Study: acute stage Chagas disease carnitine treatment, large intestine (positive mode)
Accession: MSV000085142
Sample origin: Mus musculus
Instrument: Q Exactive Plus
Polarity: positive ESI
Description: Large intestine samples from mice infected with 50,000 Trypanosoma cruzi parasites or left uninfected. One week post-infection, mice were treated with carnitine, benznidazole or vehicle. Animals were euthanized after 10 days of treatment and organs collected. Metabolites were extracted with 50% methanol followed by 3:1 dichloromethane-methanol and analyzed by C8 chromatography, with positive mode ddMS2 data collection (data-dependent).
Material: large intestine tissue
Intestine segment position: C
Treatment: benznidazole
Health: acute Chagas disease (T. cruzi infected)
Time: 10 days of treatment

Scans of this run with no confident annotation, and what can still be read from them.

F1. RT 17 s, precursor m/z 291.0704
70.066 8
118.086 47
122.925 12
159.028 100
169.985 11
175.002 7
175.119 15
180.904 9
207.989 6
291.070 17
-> [M+Na]+ of C10H12N4O5, probably Inosine, O=c1nc[nH]c2c1ncn2C1OC(CO)C(O)C1O. This scan alone may not settle the call. (p = 0.80).
Fragment ions: 291.070 C10H12N4NaO5+ (precursor) | 175.002 C7H4NaO4+ | 159.028 C5H4N4NaO+ | 70.066 C4H8N+
Chance of each structure for C10H12N4O5 [M+Na]+: Inosine, O=c1nc[nH]c2c1ncn2C1OC(CO)C(O)C1O: 0.80 | something else: 0.20

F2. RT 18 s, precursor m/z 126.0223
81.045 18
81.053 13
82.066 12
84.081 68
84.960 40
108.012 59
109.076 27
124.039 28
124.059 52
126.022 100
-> The ion is C2H8NO3S+. This scan alone may not settle the call. Much of the strong signal is not assigned to this ion.

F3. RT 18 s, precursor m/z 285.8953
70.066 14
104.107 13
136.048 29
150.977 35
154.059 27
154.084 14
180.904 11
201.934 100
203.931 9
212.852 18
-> Fragments with one fitting formula: 70.066 C4H8N+.
